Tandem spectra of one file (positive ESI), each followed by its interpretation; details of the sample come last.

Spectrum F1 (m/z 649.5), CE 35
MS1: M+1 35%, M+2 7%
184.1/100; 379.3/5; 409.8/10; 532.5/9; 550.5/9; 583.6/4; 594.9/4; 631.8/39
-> Reads as inorganic or metal-containing ion. Confidence 0.65. RT 75.8 min.

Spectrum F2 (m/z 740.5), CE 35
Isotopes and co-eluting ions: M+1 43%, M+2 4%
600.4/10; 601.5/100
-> Best ion formula, uncertain: C41H75NO8P+. A better scan would help confirm this. RT 75.8 min.

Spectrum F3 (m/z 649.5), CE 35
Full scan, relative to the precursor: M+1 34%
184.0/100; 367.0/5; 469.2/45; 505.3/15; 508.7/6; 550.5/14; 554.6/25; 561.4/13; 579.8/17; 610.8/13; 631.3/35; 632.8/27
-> Reads as inorganic or metal-containing ion. Confidence 0.65. RT 75.8 min.

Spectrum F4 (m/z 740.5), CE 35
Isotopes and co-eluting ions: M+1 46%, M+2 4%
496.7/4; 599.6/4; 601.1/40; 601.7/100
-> Best ion formula, uncertain: C41H75NO8P+. A better scan would help confirm this. RT 75.8 min.

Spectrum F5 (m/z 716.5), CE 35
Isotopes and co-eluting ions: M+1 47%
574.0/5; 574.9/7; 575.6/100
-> Best ion formula, uncertain: C39H75NO8P+. A better scan would help confirm this. RT 75.9 min.

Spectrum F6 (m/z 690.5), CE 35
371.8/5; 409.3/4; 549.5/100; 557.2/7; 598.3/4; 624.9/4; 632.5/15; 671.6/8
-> Reads as inorganic or metal-containing ion. Confidence 0.65. The spectrum may be mixed. RT 75.9 min.

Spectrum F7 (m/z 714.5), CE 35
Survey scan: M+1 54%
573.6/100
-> Best ion formula, uncertain: C39H73NO8P+. A better scan would help confirm this. RT 76.0 min.

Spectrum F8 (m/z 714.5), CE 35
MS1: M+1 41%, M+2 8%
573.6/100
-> Best ion formula, uncertain: C39H73NO8P+. A better scan would help confirm this. RT 76.0 min.

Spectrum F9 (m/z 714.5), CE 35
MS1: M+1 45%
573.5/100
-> Best ion formula, uncertain: C39H73NO8P+. RT 76.1 min.

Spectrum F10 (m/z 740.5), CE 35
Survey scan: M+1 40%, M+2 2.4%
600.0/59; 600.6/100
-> Best ion formula, uncertain: C41H75NO8P+. A better scan would help confirm this. RT 76.1 min.

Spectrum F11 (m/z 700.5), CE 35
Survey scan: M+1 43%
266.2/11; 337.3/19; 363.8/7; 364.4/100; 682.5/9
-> Best ion formula, uncertain: C39H75NO7P+. Another ion of the same compound would help confirm this. Confidence 0.52. RT 76.1 min.

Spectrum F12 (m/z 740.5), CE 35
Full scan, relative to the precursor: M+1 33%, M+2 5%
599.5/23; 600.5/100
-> Best ion formula, uncertain: C41H75NO8P+. Confidence 0.72. RT 76.1 min.

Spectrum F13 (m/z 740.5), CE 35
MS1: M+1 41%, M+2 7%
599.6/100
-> Best ion formula, uncertain: C41H75NO8P+. A better scan would help confirm this. RT 76.1 min.

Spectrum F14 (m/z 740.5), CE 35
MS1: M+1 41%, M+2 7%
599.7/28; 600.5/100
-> Best ion formula, uncertain: C41H75NO8P+. A better scan would help confirm this. Confidence 0.70. RT 76.2 min.

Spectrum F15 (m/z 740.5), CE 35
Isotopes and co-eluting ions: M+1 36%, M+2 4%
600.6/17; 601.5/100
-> Best ion formula, uncertain: C41H75NO8P+. A better scan would help confirm this. Confidence 0.70. RT 76.2 min.

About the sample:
Listed for the study as a whole: food metagenome, blank sample
MS platform: LTQ-FT (Thermo Fisher Scientific)
Run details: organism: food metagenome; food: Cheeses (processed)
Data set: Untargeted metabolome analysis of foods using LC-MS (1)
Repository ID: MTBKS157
